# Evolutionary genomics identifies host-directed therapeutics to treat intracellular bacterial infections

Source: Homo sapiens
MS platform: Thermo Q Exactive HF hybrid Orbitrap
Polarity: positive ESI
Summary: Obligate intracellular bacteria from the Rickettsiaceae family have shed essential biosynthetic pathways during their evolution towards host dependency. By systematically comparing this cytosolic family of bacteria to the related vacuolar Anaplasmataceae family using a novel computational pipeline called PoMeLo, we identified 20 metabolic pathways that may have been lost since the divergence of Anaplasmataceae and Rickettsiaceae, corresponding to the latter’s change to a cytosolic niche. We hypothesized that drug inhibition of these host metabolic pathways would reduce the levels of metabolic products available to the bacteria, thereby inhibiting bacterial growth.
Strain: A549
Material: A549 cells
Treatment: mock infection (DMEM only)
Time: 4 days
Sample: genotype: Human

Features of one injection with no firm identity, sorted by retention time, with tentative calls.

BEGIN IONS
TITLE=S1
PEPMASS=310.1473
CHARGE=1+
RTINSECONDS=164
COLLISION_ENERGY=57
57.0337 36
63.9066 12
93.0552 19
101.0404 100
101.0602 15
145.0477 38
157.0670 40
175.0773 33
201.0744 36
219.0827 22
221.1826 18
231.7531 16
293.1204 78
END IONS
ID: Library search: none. No formula scored well. Precursor loses NH3 to 293.1204. Small ions: 57.0337 C3H5O+.

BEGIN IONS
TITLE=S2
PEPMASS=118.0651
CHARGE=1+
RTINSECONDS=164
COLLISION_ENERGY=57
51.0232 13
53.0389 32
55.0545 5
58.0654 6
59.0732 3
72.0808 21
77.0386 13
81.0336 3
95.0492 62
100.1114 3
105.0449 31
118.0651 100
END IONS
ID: The ion is C8H8N+.

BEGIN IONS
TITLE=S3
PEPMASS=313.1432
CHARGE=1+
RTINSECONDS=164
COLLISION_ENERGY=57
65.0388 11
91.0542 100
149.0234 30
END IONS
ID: Likely Benzyl butyl phthalate, CCCCOC(=O)c1ccccc1C(=O)OCc1ccccc1 or a close isomer (C19H20O4, [M+H]+). Likely class: Benzene and substituted derivatives. (p = 0.84).
Structure candidates for C19H20O4 [M+H]+, most likely first: Benzyl butyl phthalate, CCCCOC(=O)c1ccccc1C(=O)OCc1ccccc1 (0.84); something else (0.16)
Peaks: 65.0388 C5H5+; 91.0542 C7H7+; 149.0234 C8H5O3+ loss of C11H16O

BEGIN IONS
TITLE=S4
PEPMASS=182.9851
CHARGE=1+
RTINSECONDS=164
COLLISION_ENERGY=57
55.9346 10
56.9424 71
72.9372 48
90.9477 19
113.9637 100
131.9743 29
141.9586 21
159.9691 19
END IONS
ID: Reads as inorganic or metal-containing ion. (p = 0.80)

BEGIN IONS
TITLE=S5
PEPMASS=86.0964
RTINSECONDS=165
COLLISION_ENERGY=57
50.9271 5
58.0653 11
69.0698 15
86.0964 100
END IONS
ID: C5H12N+; most likely C5H11N as [M+H]+. No structure assigned. (p = 0.89).
Structure candidates for C5H11N [M+H]+, most likely first: 2-ethyl-3-methylaziridine, CCC1NC1C (0.17); Piperidine, C1CCNCC1 (0.14); 3-methylbut-3-en-2-amine, C=C(C)C(C)N (0.13); something else (0.56)
Peaks: 58.0653 C3H8N+ loss of C2H4; 69.0698 C5H9+ loss of NH3; 86.0964 C5H12N+ precursor

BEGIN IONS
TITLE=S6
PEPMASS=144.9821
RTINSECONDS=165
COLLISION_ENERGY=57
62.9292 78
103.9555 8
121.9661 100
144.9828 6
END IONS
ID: Reads as inorganic or metal-containing ion. (p = 0.80)

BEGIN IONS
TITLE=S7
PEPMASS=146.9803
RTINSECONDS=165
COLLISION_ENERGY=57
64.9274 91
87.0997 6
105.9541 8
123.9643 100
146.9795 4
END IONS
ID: Reads as inorganic or metal-containing ion. (p = 0.80)

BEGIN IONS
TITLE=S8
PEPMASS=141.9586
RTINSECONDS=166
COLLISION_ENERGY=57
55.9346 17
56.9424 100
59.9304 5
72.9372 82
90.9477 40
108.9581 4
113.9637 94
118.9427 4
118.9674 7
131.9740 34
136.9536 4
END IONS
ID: Reads as inorganic or metal-containing ion. (p = 0.80)

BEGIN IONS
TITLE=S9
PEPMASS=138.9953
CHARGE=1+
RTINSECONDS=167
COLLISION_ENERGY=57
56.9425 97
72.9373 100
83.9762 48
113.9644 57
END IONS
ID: Reads as inorganic or metal-containing ion. (p = 0.65)

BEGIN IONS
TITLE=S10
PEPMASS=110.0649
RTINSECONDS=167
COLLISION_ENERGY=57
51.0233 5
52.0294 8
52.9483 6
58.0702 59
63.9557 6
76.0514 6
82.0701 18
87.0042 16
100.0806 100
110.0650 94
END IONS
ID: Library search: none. No formula scored well. Precursor loses CO to 82.0701.

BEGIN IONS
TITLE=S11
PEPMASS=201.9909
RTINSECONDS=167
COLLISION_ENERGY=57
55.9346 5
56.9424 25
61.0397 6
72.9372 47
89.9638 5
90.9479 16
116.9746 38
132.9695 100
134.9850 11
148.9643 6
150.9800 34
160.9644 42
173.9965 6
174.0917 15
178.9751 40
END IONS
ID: Reads as inorganic or metal-containing ion. (p = 0.80)

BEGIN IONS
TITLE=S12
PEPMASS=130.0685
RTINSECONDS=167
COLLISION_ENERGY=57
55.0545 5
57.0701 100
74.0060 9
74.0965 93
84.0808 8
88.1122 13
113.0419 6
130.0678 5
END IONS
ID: The ion is C6H12NS+. Possibly formed in the source. The spectrum may be mixed.

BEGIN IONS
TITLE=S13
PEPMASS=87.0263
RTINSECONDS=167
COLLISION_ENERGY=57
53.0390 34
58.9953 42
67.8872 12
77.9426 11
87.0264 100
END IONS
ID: Ion formula probably C4H7S+. (p = 0.85).
Structure candidates for C4H6S [M+H]+, most likely first: 2,3-Dihydrothiophene, C1=CSCC1 (0.17); cyclopropen-1-ylmethanethiol, SCC1=CC1 (0.03); something else (0.80)
Peaks: 53.0390 C4H5+ loss of H2S; 58.9953 C2H3S+ loss of C2H4; 87.0264 C4H7S+ precursor

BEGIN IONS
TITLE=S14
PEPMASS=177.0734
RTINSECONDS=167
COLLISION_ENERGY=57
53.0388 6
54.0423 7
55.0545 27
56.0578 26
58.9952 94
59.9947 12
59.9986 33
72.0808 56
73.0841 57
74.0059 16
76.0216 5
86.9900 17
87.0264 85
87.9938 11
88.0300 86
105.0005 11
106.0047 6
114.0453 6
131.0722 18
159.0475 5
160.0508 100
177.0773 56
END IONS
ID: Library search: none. No formula scored well. Small ions: 72.0808 C4H10N+, 53.0388 C4H5+. The spectrum may be mixed.

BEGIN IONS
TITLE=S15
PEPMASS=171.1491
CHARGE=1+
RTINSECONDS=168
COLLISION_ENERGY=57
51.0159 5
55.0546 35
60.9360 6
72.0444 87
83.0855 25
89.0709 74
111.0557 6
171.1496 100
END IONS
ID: C9H19N2O+; most likely C9H18N2O as [M+H]+. No structure assigned. (p = 0.89).
Structure candidates for C9H18N2O [M+H]+, most likely first: 3-Cyclohexyl-1,1-dimethylurea, CN(C)C(=O)NC1CCCCC1 (0.28); something else (0.72)
Peaks: 55.0546 C4H7+ loss of C5H12N2O; 72.0444 C3H6NO+ loss of C6H13N; 83.0855 C6H11+ loss of C3H8N2O; 89.0709 C3H9N2O+ loss of C6H10; 171.1496 C9H19N2O+ precursor
